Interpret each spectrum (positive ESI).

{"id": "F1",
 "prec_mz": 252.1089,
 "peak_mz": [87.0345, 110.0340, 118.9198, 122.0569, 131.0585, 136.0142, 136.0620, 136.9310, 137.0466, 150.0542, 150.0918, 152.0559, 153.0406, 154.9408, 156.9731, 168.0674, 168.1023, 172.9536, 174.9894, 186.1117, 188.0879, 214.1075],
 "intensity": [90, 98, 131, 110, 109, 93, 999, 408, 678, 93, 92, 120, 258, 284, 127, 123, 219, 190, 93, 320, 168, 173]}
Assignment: C10H14N5O3+; most likely C10H13N5O3 as [M+H]+. No structure assigned. This scan alone may not settle the call. Confidence 0.74. Retention time: 0.3 min.
Possible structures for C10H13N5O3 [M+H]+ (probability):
cordycepin, Nc1ncnc2c1ncn2C1OC(CO)CC1O (8%)
5'-deoxyadenosine, CC1OC(n2cnc3c(N)ncnc32)C(O)C1O (5%)
something else (87%)

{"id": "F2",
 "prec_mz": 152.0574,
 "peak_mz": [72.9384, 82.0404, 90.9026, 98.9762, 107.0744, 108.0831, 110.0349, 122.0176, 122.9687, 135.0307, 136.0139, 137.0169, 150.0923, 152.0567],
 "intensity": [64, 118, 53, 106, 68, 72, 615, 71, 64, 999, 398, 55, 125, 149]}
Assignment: Neutral losses: NH3 to 135.0307. The ion is C5H6N5O+. Class: Imidazopyrimidines. This scan alone may not settle the call. Confidence 0.98. Retention time: 0.4 min.

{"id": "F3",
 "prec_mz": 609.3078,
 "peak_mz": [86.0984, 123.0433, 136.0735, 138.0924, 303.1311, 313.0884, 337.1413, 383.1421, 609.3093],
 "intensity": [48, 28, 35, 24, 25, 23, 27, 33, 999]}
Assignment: Tentative composition C26H50NaO14+. Another ion of the same compound would help confirm this. Retention time: 3.4 min.

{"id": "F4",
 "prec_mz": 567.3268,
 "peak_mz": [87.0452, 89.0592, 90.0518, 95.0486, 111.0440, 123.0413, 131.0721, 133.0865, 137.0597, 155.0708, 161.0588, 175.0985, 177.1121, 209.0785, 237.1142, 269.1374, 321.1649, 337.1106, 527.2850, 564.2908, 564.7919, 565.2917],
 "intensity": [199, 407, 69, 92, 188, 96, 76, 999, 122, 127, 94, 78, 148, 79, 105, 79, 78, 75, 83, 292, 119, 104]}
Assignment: Small ions: 89.0592 C4H9O2+, 87.0452 C4H7O2+. Commonly read as 89.0592 (polyethylene glycol unit), though other structures fit. Retention time: 3.8 min.

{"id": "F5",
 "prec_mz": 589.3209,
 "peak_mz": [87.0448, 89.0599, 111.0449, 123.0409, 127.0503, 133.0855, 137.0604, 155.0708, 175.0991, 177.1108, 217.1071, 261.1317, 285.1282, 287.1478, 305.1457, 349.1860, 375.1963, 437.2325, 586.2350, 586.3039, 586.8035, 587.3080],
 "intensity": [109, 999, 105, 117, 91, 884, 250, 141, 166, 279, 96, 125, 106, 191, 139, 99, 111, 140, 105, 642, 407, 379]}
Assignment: Small ions: 89.0599 C4H9O2+, 87.0448 C4H7O2+. Commonly read as 89.0599 (polyethylene glycol unit), though other structures fit. Retention time: 3.8 min.

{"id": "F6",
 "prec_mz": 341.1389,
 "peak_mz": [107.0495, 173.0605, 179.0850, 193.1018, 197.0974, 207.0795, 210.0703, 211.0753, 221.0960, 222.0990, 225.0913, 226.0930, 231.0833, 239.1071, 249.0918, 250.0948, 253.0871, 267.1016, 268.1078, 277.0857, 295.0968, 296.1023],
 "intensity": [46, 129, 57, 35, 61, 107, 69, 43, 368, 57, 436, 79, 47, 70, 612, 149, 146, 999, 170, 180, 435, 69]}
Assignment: Neutral losses: C2H6O to 295.0968. C20H21O5+; most likely C20H20O5 as [M+H]+. No structure assigned. Confidence 0.85. Retention time: 4.5 min.

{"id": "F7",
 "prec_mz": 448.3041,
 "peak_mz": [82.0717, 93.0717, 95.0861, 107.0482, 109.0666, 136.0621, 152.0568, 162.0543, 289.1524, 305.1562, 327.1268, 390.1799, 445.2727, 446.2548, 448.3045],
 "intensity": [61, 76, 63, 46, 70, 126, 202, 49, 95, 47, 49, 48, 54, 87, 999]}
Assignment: Small ions: 109.0666 C7H9O+, 95.0861 C7H11+, 93.0717 C7H9+. Retention time: 4.7 min.

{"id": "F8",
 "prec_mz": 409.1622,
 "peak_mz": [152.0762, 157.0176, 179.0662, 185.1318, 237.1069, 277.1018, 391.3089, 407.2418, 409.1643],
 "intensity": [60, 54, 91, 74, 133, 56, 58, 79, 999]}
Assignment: Tentative composition C22H26NaO6+. This scan alone may not settle the call. Retention time: 5.2 min.

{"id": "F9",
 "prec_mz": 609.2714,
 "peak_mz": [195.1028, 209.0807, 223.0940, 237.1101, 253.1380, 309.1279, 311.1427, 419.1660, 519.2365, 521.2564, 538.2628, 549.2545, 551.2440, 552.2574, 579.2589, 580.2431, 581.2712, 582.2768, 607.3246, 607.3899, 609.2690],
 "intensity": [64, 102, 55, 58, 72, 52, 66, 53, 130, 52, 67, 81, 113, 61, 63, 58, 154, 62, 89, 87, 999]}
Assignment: Neutral losses: CH2O to 579.2589, C2H4O2 to 549.2545. Assigned ions: 581.2712 C32H38N4NaO5+, 538.2628 C32H37NNaO5+, 253.1380 C9H21N2O6+. Tentatively CC=C1C(=Cc2[nH]c(C=c3[nH]c(=CC4=NC(=O)C(CC)=C4C)c(C)c3CCC(=O)O)c(CCC(=O)O)c2C)N=C(O)C1C (C33H38N4O6, [M+Na]+). Confidence 0.59. Retention time: 6.6 min.

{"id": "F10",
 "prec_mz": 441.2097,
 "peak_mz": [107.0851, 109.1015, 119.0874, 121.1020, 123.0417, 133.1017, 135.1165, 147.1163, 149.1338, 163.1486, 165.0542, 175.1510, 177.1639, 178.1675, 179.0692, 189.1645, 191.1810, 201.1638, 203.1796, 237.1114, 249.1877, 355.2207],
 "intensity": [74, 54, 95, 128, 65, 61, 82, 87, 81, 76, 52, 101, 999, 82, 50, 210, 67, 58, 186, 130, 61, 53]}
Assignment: Tentative composition C22H33O9+. The call may need more than this one scan. Confidence 0.72. Retention time: 7.3 min.

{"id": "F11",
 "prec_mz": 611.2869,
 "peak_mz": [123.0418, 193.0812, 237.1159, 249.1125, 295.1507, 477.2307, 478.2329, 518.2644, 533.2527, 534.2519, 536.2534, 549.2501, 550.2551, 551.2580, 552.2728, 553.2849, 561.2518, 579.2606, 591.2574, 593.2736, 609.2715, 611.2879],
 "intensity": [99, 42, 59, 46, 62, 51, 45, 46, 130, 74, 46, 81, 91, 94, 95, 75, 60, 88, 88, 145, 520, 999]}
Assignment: Neutral losses: H2O to 593.2736, CH4O to 579.2606. Main product ions: 593.2736 C35H37N4O5+, 579.2606 C34H35N4O5+, 551.2580 C34H35N2O5+, 533.2527 C33H33N4O3+. C35H39N4O6+; most likely C35H38N4O6 as [M+H]+. No structure assigned. Class: Tetrapyrroles and derivatives. Confidence 0.73. Retention time: 7.8 min.
Possible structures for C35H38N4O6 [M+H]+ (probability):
CCc1c2[nH]c(c1C)C=C1NC(=C3c4[nH]c(c(C)c4C(=O)C3C(=O)OC)C=c3[nH]c(c(C=O)c3CC)=C2)C(CCC(=O)O)C1C (22%)
C=Cc1c2[nH]c(c1C=O)C=C1NC(C3=c4[nH]c(c(C)c4=C(O)C3C(=O)OC)C=c3[nH]c(c(C)c3CC)=C2)C(CCC(=O)O)C1C (8%)
something else (70%)

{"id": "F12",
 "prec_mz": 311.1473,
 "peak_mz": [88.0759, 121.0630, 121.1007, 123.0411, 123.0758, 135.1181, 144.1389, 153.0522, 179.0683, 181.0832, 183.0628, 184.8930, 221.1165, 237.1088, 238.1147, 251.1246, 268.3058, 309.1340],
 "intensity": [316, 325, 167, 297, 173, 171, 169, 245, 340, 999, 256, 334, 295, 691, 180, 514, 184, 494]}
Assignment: Neutral losses: C2H4O2 to 251.1246. Tentative composition C14H24NaO6+. This scan alone may not settle the call. Confidence 0.71. Retention time: 9.0 min.

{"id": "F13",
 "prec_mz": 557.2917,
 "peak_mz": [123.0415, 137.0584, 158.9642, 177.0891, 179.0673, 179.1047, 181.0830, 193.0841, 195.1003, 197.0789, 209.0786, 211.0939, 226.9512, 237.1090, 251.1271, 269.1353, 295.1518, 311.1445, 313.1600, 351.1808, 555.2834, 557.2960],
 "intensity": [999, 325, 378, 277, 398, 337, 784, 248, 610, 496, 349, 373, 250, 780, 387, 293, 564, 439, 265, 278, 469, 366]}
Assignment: Candidate ion formulas, none certain: C26H46NaO11+, score 0.10. Retention time: 12.0 min.

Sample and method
Sample origin: Rhinoceros unicornis
MS platform: maXis
Study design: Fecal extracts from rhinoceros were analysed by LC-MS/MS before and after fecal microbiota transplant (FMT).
Run details: material: feces; extract: methanol; method: maXis C18 UHPLC positive
Dataset: SD Zoo - Rhino FMT - Maxis
